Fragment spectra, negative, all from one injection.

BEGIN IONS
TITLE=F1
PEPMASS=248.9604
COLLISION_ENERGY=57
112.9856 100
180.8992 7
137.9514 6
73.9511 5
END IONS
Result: Likely inorganic or metal-containing ion. Retention time: 7.6 min.

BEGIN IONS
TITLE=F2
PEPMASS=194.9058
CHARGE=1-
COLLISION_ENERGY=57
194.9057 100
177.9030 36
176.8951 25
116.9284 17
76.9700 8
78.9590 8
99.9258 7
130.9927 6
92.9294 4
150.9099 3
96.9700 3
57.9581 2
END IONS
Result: Likely inorganic or metal-containing ion. Retention time: 7.6 min.

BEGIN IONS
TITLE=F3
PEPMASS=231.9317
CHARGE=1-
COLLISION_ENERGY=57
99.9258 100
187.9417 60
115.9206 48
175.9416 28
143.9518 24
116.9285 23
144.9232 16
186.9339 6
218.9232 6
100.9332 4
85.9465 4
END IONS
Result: Likely inorganic or metal-containing ion. Retention time: 7.5 min.

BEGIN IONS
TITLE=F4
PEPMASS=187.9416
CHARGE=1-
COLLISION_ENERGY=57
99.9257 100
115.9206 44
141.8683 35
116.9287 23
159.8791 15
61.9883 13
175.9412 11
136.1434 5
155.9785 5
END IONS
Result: Likely inorganic or metal-containing ion. Retention time: 7.5 min.

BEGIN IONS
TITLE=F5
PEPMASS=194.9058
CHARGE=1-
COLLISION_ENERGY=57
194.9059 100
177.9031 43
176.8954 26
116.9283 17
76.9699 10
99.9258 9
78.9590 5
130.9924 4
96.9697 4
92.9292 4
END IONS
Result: Likely inorganic or metal-containing ion. Retention time: 7.5 min.

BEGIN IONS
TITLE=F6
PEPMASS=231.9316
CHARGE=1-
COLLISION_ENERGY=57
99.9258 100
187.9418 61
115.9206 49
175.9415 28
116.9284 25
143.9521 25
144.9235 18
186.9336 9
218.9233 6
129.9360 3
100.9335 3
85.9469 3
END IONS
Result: Likely inorganic or metal-containing ion. Retention time: 7.6 min.

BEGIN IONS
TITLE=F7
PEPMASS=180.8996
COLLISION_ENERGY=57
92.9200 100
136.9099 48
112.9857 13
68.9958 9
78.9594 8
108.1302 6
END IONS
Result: Likely inorganic or metal-containing ion. This scan alone may not settle the call. Retention time: 7.5 min.

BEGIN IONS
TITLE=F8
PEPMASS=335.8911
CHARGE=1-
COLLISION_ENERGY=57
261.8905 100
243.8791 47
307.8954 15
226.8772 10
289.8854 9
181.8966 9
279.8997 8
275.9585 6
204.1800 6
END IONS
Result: Likely inorganic or metal-containing ion. Retention time: 7.5 min.

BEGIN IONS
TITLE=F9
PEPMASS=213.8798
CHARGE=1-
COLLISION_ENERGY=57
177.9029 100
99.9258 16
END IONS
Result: Likely inorganic or metal-containing ion. Retention time: 7.5 min.

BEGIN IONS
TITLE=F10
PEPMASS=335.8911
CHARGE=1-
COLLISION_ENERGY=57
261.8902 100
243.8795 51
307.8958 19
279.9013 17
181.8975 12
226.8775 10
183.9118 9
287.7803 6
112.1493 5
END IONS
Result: Likely inorganic or metal-containing ion. Retention time: 7.5 min.

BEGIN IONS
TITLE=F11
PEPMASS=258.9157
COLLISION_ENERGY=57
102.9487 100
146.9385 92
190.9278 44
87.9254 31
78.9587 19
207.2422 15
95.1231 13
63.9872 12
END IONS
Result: Likely inorganic or metal-containing ion. Retention time: 7.5 min.

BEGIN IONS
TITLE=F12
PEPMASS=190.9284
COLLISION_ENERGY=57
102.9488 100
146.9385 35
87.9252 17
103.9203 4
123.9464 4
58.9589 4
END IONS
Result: Likely inorganic or metal-containing ion. Retention time: 7.6 min.

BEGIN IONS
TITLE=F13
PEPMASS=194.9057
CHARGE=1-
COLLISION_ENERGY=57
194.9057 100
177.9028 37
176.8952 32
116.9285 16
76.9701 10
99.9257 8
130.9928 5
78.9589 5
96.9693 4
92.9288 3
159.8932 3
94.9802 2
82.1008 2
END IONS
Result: Likely inorganic or metal-containing ion. Retention time: 7.5 min.

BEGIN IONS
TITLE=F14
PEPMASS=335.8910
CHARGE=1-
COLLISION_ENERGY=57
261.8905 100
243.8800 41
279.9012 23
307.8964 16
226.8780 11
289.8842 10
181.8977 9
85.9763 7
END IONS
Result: Likely inorganic or metal-containing ion. Retention time: 7.6 min.

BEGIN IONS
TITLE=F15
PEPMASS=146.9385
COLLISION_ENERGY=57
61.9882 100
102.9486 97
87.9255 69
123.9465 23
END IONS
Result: Likely inorganic or metal-containing ion. Retention time: 7.6 min.

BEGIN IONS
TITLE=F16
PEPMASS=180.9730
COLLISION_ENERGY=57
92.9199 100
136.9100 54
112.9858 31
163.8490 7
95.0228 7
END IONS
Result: Composition C3HF3NaO4-; not identified further. This ion alone may not settle the call. Some main peaks are unassigned, so the spectrum may be mixed. Retention time: 7.6 min.

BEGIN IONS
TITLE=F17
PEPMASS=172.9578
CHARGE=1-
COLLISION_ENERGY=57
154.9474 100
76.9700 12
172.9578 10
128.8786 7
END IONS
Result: Likely inorganic or metal-containing ion. Retention time: 7.6 min.

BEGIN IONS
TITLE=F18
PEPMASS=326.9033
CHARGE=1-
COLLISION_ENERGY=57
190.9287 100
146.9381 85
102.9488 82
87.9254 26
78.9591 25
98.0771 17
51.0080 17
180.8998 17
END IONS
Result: Likely inorganic or metal-containing ion. Retention time: 7.6 min.

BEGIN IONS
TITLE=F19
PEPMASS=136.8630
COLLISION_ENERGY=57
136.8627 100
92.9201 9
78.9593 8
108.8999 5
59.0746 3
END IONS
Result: Likely inorganic or metal-containing ion. This scan alone may not settle the call. Retention time: 7.4 min.

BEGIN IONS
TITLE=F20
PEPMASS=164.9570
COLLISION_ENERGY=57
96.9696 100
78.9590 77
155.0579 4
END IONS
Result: Likely inorganic or metal-containing ion. This scan alone may not settle the call. Retention time: 7.5 min.

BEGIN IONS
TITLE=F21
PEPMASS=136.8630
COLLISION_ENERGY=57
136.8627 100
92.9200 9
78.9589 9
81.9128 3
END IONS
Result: Likely inorganic or metal-containing ion. This scan alone may not settle the call. Retention time: 7.5 min.

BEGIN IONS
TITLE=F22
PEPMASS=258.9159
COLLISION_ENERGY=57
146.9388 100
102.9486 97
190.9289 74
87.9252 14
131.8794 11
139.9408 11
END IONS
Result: Likely inorganic or metal-containing ion. Retention time: 7.6 min.

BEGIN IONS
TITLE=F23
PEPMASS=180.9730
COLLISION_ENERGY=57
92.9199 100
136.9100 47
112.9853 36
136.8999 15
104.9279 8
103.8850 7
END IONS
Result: Likely inorganic or metal-containing ion. This scan alone may not settle the call. The spectrum may be mixed. Retention time: 7.5 min.

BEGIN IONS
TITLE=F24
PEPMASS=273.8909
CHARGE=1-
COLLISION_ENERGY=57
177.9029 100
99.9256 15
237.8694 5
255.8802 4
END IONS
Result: Likely inorganic or metal-containing ion. Retention time: 7.5 min.

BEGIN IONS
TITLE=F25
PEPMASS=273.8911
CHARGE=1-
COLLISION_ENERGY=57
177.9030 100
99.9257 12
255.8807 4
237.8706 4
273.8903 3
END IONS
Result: Likely inorganic or metal-containing ion. Retention time: 7.5 min.

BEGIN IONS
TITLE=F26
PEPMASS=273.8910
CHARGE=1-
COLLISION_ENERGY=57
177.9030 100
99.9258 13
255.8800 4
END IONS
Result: Likely inorganic or metal-containing ion. Retention time: 7.6 min.

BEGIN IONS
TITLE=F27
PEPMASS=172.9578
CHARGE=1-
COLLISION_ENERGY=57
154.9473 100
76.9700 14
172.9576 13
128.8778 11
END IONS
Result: Likely inorganic or metal-containing ion. Retention time: 7.5 min.

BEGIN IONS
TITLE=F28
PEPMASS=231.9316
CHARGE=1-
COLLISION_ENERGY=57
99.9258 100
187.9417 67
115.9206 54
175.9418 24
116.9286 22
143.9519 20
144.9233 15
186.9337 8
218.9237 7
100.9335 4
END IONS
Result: Likely inorganic or metal-containing ion. Retention time: 7.5 min.

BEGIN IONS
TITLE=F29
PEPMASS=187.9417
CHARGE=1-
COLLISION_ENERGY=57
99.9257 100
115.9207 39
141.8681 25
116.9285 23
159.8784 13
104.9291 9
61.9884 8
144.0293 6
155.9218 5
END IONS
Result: Likely inorganic or metal-containing ion. Retention time: 7.6 min.

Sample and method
Mass spectrometer: Thermo Q Exactive HF hybrid Orbitrap
Sample: run type: blank
Project: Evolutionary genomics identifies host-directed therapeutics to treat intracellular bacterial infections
